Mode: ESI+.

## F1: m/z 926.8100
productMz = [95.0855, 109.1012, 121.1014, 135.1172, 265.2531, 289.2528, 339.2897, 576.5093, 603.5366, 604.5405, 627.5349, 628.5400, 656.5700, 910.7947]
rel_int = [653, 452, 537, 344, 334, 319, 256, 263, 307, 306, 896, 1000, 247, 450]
Ion formula probably C59H106NO6+. What was isolated is the M+2 isotope of that ion. Confidence 0.71. RT 1673 s.

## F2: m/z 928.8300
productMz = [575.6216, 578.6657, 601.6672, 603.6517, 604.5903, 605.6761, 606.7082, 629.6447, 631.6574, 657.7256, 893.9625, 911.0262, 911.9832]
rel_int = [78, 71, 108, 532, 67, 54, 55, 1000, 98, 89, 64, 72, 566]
Ion formula probably C59H110NO6+. RT 1694 s.

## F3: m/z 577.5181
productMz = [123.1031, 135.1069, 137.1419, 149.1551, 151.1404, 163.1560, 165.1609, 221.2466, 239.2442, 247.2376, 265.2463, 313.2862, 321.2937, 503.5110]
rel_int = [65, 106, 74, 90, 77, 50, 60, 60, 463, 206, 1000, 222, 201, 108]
Ion formula probably C37H69O4+. RT 1694 s.

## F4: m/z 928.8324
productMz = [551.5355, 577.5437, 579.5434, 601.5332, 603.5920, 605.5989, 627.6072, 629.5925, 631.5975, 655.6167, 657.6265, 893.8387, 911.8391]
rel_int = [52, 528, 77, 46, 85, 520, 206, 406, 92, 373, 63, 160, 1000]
Ion formula probably C59H110NO6+. RT 1713 s.

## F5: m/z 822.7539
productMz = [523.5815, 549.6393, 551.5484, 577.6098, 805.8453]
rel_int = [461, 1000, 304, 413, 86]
Ion formula probably C51H100NO6+. A better scan would help confirm this. RT 1663 s.

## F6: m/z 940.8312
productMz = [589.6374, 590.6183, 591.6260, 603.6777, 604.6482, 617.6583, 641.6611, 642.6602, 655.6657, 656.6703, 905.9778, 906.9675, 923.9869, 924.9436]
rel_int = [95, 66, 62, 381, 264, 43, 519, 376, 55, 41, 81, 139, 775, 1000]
Ion formula probably C60H110NO6+. A better scan would help confirm this. Much of the strong signal is not assigned to this ion. RT 1690 s.

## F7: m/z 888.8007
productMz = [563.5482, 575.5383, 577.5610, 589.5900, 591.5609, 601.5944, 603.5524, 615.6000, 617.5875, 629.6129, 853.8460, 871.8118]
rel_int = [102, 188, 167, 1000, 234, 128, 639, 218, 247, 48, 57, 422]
Ion formula probably C56H106NO6+. RT 1685 s.

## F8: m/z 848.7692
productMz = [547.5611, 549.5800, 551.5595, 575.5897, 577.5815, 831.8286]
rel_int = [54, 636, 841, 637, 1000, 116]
Composition C53H102NO6+; not identified further. A better scan would help confirm this. RT 1679 s.

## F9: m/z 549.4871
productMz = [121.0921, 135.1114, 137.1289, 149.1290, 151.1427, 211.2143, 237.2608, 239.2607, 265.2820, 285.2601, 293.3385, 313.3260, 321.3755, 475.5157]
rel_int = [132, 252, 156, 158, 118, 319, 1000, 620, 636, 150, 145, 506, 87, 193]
Ion formula probably C35H65O4+. A better scan would help confirm this. RT 1665 s.

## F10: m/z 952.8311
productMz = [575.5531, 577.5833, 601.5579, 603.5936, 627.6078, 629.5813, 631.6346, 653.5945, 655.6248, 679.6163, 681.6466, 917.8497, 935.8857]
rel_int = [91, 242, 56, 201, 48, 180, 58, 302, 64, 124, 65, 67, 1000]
Ion formula probably C61H110NO6+. A better scan would help confirm this. RT 1687 s.

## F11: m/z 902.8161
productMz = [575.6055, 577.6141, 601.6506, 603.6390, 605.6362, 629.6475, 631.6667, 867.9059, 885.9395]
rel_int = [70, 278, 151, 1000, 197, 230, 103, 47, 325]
Composition C57H108NO6+; not identified further. RT 1704 s.

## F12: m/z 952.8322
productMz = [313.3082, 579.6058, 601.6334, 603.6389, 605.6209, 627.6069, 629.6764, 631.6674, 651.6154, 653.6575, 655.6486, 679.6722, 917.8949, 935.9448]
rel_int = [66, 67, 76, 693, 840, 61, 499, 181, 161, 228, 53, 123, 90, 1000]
Ion formula probably C61H110NO6+. RT 1699 s.

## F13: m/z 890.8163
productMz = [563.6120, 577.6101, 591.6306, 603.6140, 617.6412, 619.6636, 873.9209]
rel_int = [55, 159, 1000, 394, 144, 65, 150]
ann = ["C39H79O+", "", "", "", "", "", ""]
Composition C56H108NO6+; not identified further. Likely class: Glycerolipids. A better scan would help confirm this. Confidence 0.98. RT 1707 s.

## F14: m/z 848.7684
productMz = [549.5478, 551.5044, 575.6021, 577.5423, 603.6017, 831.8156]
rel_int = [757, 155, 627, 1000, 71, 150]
ann = ["", "C35H67O4+", "", "", "", ""]
Ion formula probably C53H102NO6+. Confidence 0.81. RT 1671 s.

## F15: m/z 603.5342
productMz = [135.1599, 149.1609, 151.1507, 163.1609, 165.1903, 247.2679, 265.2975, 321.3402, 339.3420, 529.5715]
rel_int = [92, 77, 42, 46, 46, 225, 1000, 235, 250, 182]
Ion formula probably C39H71O4+. Much of the strong signal is not assigned to this ion. RT 1693 s.

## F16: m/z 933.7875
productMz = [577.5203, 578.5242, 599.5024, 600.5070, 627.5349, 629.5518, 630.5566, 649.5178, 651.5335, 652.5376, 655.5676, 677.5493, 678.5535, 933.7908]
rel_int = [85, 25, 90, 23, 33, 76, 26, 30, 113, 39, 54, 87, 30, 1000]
ann = ["C37H69O4+", "", "", "", "", "C41H73O4+", "", "C41H70NaO4+", "", "", "C43H75O4+", "C43H74NaO4+", "", "C59H106NaO6+ (precursor)"]
Ion C59H106NaO6+, likely [M+Na]+ of C59H106O6; structure open. Likely class: Glycerolipids. Confidence 0.87. RT 1709 s.

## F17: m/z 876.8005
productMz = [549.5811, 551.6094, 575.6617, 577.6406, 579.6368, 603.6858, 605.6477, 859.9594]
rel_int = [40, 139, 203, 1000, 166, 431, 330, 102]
Composition C55H106NO6+; not identified further. A better scan would help confirm this. RT 1706 s.

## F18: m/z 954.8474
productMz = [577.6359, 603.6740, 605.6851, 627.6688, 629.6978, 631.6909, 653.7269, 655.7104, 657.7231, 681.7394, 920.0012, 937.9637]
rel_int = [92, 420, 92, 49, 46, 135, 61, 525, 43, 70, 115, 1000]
Ion formula probably C61H112NO6+. Much of the strong signal is not assigned to this ion. RT 1711 s.

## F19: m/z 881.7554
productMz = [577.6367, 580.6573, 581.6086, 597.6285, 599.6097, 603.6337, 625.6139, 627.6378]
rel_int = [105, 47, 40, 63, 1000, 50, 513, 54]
ann = ["", "", "", "", "C40H80NaO+", "", "C40H81O4+", ""]
Ion C55H102NaO6+, likely [M+Na]+ of C55H102O6; structure open. Likely class: Glycerolipids. A better scan would help confirm this. Confidence 0.90. RT 1696 s.

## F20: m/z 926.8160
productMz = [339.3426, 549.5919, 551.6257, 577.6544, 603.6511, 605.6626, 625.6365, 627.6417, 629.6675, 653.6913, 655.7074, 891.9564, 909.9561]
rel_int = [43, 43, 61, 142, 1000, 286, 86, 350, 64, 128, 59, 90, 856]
Ion formula probably C59H108NO6+. A better scan would help confirm this. RT 1689 s.

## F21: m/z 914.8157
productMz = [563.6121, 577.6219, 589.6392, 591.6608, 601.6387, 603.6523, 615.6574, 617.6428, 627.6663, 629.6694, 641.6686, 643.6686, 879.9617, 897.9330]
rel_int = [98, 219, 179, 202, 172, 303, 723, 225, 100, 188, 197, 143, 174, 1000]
Ion formula probably C58H108NO6+. RT 1688 s.

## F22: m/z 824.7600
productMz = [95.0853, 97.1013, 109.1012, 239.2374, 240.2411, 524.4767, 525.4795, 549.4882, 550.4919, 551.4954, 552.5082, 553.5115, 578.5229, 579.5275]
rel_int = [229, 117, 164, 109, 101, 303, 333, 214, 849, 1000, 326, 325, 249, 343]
Small ions: 109.1012 C8H13+, 97.1013 C7H13+, 95.0853 C7H11+. RT 1667 s.

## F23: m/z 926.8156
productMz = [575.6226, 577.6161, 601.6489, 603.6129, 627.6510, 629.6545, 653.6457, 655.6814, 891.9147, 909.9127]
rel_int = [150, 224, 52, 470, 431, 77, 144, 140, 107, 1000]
Ion formula probably C59H108NO6+. A better scan would help confirm this. RT 1681 s.

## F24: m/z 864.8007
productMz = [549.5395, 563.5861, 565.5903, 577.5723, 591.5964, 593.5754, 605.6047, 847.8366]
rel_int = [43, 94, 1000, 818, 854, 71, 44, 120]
Ion formula probably C54H106NO6+. A better scan would help confirm this. RT 1705 s.

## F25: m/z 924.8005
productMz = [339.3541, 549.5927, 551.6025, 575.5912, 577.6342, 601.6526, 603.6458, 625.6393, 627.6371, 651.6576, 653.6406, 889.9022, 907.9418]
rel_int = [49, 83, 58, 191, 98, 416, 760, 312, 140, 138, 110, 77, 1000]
Composition C59H106NO6+; not identified further. A better scan would help confirm this. RT 1665 s.

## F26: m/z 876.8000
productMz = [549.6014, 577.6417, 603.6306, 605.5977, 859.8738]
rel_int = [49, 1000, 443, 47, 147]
Composition C55H106NO6+; not identified further. A better scan would help confirm this. RT 1690 s.

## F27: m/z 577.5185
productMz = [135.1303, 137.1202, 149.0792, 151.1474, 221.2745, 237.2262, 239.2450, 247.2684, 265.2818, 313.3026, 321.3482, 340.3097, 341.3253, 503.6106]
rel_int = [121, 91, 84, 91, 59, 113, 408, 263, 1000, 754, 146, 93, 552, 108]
Composition C37H69O4+; not identified further. A better scan would help confirm this. RT 1705 s.

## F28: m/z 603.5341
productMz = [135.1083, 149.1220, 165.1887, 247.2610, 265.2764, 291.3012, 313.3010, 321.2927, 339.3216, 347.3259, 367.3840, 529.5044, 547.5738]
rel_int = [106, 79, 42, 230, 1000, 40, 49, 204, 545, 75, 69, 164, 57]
Ion formula probably C39H71O4+. A better scan would help confirm this. Much of the strong signal is not assigned to this ion. RT 1701 s.

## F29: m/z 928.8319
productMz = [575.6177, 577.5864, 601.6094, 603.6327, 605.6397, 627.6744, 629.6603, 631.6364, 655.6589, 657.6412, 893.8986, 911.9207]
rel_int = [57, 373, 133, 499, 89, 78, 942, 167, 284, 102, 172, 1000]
Composition C59H110NO6+; not identified further. RT 1704 s.

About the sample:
Source: Homo sapiens
Instrument: LTQ Orbitrap Velos
Sample metadata: material: hepatocarcinoma cell line cells; method: lipidomics LC-MS/MS positive mode, LTQ Orbitrap Velos; treatment: mock infection (no virus); extract: chloroform/methanol lipid phase (MPLEx); time: 8 h
Study: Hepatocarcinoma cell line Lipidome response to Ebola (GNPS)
Keywords: omics, lipidomics, Ebola
MassIVE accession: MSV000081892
